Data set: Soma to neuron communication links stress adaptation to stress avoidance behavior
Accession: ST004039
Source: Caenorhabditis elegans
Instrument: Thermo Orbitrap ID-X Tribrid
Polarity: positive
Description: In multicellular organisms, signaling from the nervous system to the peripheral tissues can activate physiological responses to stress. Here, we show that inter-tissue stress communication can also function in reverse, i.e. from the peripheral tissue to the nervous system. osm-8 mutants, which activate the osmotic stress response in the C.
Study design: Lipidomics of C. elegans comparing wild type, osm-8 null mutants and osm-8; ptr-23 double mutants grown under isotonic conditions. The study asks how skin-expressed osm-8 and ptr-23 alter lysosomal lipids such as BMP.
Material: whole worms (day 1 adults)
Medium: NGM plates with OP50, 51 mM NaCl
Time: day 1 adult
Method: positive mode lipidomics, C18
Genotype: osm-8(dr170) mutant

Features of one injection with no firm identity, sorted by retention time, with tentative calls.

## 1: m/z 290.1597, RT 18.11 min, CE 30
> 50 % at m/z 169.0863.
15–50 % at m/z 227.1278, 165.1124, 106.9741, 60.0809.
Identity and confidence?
Best ion formula, uncertain: C13H24NO6+. (p = 0.64) The spectrum may be mixed.
Fragment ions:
60.0809 C3H10N+
165.1124 C7H17O4+ loss of C6H7NO2
169.0863 C9H13O3+ loss of C4H11NO3
227.1278 C12H19O4+ loss of CH5NO2

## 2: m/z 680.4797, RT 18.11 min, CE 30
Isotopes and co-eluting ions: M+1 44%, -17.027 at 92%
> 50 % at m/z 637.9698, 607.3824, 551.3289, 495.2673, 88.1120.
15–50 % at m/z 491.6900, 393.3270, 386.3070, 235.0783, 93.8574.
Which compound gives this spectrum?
Ion formula C42H67NO4P+; adduct and structure open. Another ion of the same compound would help confirm this.

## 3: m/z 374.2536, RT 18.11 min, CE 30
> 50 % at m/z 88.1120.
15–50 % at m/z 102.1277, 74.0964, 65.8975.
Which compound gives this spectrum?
Best ion formula, uncertain: C19H36NO6+. (p = 0.57) The spectrum may be mixed.
Fragment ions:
74.0964 C4H12N+
88.1120 C5H14N+
102.1277 C6H16N+

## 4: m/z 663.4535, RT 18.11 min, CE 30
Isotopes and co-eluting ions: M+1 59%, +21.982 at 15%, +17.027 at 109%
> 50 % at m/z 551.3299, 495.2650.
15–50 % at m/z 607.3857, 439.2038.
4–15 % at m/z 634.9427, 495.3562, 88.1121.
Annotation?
[M+H]+ of C42H63O4P, probably Tris(2,4-di-tert-butylphenyl)phosphate, CC(C)(C)c1ccc(OP(=O)(Oc2ccc(C(C)(C)C)cc2C(C)(C)C)Oc2ccc(C(C)(C)C)cc2C(C)(C)C)c(C(C)(C)C)c1. Likely class: Organic phosphoric acids and derivatives. (p = 0.79).
Possible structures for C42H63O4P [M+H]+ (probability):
Tris(2,4-di-tert-butylphenyl)phosphate, CC(C)(C)c1ccc(OP(=O)(Oc2ccc(C(C)(C)C)cc2C(C)(C)C)Oc2ccc(C(C)(C)C)cc2C(C)(C)C)c(C(C)(C)C)c1 (79%)
tris(3,5-ditert-butylphenyl) phosphate, CC(C)(C)c1cc(OP(=O)(Oc2cc(C(C)(C)C)cc(C(C)(C)C)c2)Oc2cc(C(C)(C)C)cc(C(C)(C)C)c2)cc(C(C)(C)C)c1 (4%)
none of these (17%)
Fragment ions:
439.2038 C26H32O4P+
495.2650 C30H40O4P+ loss of C12H24

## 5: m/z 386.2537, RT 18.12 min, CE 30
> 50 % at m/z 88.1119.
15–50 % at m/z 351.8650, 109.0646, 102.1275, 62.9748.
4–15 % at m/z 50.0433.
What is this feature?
Best ion formula, uncertain: C20H36NO6+. A better scan would help confirm this. (p = 0.88) The spectrum may be mixed.
Fragment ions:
88.1119 C5H14N+
102.1275 C6H16N+
109.0646 C7H9O+

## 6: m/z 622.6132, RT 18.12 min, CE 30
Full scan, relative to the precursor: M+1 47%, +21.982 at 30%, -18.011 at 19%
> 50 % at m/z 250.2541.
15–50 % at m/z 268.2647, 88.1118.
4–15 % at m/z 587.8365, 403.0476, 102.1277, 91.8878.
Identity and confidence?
Ion formula C40H80NO3+; adduct and structure open. A better scan would help confirm this.

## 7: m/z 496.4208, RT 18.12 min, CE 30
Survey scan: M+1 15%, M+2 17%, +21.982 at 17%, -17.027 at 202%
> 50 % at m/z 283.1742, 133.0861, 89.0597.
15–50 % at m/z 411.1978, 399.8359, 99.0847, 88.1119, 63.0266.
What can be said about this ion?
Best ion formula, uncertain: C26H58NO7+. (p = 0.68).
Fragment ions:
283.1742 C12H27O7+

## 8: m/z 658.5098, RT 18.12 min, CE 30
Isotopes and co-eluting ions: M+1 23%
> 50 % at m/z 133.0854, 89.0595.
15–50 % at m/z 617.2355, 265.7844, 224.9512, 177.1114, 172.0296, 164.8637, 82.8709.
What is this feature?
Likely formula C33H68O11 ([M+NH4]+, ion C33H72NO11+). Likely class: Organooxygen compounds. (p = 0.81).
Possible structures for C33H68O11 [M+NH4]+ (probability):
C13-Alcohol-10-ethoxylate, CCCCCCCCCCCCCOCCOCCOCCOCCOCCOCCOCCOCCOCCOCCO (22%)
none of these (78%)
Fragment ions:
89.0595 C4H9O2+
133.0854 C6H13O3+
177.1114 C8H17O4+

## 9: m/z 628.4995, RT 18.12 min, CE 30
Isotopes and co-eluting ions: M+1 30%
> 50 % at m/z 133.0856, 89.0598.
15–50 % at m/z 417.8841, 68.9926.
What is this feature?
Likely formula C32H66O10 ([M+NH4]+, ion C32H70NO10+). (p = 0.72).
Possible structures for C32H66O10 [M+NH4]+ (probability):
CCCCCCCCCCCCCCOCCOCCOCCOCCOCCOCCOCCOCCOCCO (26%)
CCCCCCCCOCCOCCOCCOCCOCCOCCOCCOCCOCCOCCCCCC (6%)
CCCCCCCOCCOCCOCCOCCOCCOCCOCCOCCOCCOCCCCCCC (5%)
none of these (63%)
Fragment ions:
89.0598 C4H9O2+
133.0856 C6H13O3+

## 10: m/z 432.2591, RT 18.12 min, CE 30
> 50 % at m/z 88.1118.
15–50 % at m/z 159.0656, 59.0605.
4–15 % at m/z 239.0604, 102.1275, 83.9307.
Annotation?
Small ions: 102.1275 C6H16N+, 88.1118 C5H14N+, 59.0605 C2H7N2+. The spectrum may be mixed.

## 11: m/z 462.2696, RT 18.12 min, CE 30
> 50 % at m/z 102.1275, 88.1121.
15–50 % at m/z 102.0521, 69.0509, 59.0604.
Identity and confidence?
Small ions: 102.1275 C6H16N+, 88.1121 C5H14N+, 59.0604 C2H7N2+. The spectrum may be mixed.

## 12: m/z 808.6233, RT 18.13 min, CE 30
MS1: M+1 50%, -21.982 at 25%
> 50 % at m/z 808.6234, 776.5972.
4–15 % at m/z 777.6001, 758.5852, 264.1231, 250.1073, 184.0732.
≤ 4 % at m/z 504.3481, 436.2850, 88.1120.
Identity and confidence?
Losses from the precursor: CH4O to 776.5972. Small ions: 88.1120 C5H14N+.

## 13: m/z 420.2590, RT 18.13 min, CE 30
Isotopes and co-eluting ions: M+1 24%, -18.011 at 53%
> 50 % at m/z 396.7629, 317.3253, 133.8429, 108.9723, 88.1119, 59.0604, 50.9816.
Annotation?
Ion formula C20H38NO8+; adduct and structure open. A better scan would help confirm this. Some main peaks are unassigned, so the spectrum may be mixed.

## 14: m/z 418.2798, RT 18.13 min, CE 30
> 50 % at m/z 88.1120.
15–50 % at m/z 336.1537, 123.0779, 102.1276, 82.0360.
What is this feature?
Best ion formula, uncertain: C21H40NO7+. A better scan would help confirm this. (p = 0.83) The spectrum may be mixed.
Fragment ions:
88.1120 C5H14N+
102.1276 C6H16N+

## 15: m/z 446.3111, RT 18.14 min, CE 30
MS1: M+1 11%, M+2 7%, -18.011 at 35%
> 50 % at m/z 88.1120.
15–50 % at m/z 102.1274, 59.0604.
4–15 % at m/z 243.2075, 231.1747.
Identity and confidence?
Small ions: 102.1274 C6H16N+, 88.1120 C5H14N+, 59.0604 C2H7N2+.

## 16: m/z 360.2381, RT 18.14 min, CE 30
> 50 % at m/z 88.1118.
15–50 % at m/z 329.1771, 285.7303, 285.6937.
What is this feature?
Best ion formula, uncertain: C18H34NO6+. A better scan would help confirm this. (p = 0.87) The spectrum may be mixed.
Fragment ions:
88.1118 C5H14N+

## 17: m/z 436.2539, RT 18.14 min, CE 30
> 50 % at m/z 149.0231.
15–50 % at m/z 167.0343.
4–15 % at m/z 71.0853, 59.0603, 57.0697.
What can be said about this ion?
Small ions: 71.0853 C5H11+, 59.0603 C2H7N2+, 57.0697 C4H9+. The spectrum may be mixed.

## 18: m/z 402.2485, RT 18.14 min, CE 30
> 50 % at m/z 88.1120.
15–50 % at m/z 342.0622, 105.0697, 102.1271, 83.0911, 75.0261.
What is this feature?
Best ion formula, uncertain: C20H36NO7+. Another ion of the same compound would help confirm this. (p = 0.79) The spectrum may be mixed.
Fragment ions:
88.1120 C5H14N+
102.1271 C6H16N+
105.0697 C8H9+

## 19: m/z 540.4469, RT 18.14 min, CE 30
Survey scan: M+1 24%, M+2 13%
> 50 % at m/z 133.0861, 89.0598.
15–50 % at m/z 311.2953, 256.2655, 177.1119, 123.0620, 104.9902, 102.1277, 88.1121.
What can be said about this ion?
Best ion formula, uncertain: C28H62NO8+. Likely class: Organooxygen compounds. (p = 0.69)

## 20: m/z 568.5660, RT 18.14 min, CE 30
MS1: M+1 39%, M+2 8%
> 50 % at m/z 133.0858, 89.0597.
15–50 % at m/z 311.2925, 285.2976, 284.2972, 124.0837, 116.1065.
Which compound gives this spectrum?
Best ion formula, uncertain: C36H74NO3+. (p = 0.89).
Fragment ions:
116.1065 C6H14NO+

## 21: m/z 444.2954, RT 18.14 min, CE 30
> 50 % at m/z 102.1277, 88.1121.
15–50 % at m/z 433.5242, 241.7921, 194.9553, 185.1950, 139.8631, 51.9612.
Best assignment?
Small ions: 102.1277 C6H16N+, 88.1121 C5H14N+. The spectrum may be mixed.

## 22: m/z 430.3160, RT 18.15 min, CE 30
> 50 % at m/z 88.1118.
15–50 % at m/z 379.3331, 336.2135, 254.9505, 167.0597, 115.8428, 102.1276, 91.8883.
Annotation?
Small ions: 102.1276 C6H16N+, 88.1118 C5H14N+. Tentative formulas, best first: C23H44NO6+ (score 0.21, explains 36%). The spectrum may be mixed.

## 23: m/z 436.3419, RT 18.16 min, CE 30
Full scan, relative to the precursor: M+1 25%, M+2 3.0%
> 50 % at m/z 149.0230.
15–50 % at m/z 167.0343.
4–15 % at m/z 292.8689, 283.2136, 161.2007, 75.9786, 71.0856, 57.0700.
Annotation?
Likely formula C26H42O4 ([M+NH4]+, ion C26H46NO4+). Likely class: Benzene and substituted derivatives. (p = 0.91).
Possible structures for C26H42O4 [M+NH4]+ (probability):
Dinonyl phthalate, CCCCCCCCCOC(=O)c1ccccc1C(=O)OCCCCCCCCC (11%)
Octyl decyl phthalate, CCCCCCCCCCOC(=O)c1ccccc1C(=O)OCCCCCCCC (5%)
1-O-heptyl 2-O-undecyl benzene-1,2-dicarboxylate, CCCCCCCCCCCOC(=O)c1ccccc1C(=O)OCCCCCCC (4%)
bis(2-ethylheptyl) benzene-1,2-dicarboxylate, CCCCCC(CC)COC(=O)c1ccccc1C(=O)OCC(CC)CCCCC (3%)
none of these (77%)
Fragment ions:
57.0700 C4H9+
71.0856 C5H11+
149.0230 C8H5O3+
167.0343 C8H7O4+

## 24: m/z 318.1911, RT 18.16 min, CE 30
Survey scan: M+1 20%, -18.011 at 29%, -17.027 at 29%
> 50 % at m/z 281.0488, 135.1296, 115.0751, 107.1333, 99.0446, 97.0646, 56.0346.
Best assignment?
Ion formula C15H28NO6+; adduct and structure open. A better scan would help confirm this. Some main peaks are unassigned, so the spectrum may be mixed.

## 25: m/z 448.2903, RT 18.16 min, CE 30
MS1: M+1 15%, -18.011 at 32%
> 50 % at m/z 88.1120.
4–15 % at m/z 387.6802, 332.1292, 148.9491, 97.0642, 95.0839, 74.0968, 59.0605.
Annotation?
Small ions: 97.0642 C6H9O+, 88.1120 C5H14N+. Tentative formulas, best first: C22H42NO8+ (score 0.56, explains 41%).

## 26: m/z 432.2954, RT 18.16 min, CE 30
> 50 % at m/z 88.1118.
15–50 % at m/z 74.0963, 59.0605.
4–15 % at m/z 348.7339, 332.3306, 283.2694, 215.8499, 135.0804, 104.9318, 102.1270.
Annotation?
Best ion formula, uncertain: C22H42NO7+. A better scan would help confirm this. (p = 0.88) The spectrum may be mixed.
Fragment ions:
74.0963 C4H12N+
88.1118 C5H14N+
102.1270 C6H16N+
135.0804 C9H11O+

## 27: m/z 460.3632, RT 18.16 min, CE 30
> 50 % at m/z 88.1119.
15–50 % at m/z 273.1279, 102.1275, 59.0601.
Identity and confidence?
Ion formula C25H50NO6+; adduct and structure open. Likely class: Glycerolipids. A better scan would help confirm this. (p = 0.95) The spectrum may be mixed.

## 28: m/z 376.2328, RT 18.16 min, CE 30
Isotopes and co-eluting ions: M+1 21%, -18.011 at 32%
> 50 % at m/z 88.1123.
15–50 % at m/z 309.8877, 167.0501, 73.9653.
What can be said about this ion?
Best ion formula, uncertain: C18H34NO7+. Another ion of the same compound would help confirm this. (p = 0.68).
Fragment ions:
88.1123 C5H14N+

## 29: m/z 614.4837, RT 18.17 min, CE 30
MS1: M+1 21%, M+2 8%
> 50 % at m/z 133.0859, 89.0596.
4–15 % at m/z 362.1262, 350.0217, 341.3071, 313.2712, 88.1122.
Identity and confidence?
Best ion formula, uncertain: C31H68NO10+. (p = 0.69).
Possible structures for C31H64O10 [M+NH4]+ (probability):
CCCCCCCCCCCCCOCCOCCOCCOCCOCCOCCOCCOCCOCCO (21%)
none of these (79%)
Fragment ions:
89.0596 C4H9O2+
133.0859 C6H13O3+

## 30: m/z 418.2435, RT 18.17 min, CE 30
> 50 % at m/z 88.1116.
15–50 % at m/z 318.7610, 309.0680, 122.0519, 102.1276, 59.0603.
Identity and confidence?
Small ions: 102.1276 C6H16N+, 88.1116 C5H14N+, 59.0603 C2H7N2+. The spectrum may be mixed.

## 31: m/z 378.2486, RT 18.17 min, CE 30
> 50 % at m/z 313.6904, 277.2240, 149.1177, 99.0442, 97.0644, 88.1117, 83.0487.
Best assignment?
Best ion formula, uncertain: C18H36NO7+. (p = 0.59) The spectrum may be mixed.
Fragment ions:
83.0487 C5H7O+
88.1117 C5H14N+
97.0644 C6H9O+
99.0442 C5H7O2+
149.1177 C7H17O3+

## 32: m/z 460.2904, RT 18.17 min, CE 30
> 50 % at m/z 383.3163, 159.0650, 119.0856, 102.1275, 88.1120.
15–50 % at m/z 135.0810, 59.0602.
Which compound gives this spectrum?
Best ion formula, uncertain: C23H42NO8+. The call may need more than this one scan. (p = 0.73) The spectrum may be mixed.
Fragment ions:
119.0856 C9H11+
135.0810 C9H11O+
159.0650 C7H11O4+

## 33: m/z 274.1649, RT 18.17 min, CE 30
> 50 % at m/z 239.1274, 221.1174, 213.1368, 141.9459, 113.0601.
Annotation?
Likely formula C13H20O5 ([M+NH4]+, ion C13H24NO5+). A better scan would help confirm this. (p = 0.91) The spectrum may be mixed.
Fragment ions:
113.0601 C6H9O2+ loss of C7H15NO3
221.1174 C13H17O3+ loss of 2 H2O + NH3
239.1274 C13H19O4+ loss of H2O + NH3

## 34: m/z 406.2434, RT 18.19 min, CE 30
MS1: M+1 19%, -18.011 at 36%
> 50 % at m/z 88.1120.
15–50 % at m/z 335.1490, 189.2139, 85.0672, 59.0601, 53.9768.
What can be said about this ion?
Best ion formula, uncertain: C19H36NO8+. A better scan would help confirm this. Some main peaks are unassigned, so the spectrum may be mixed.
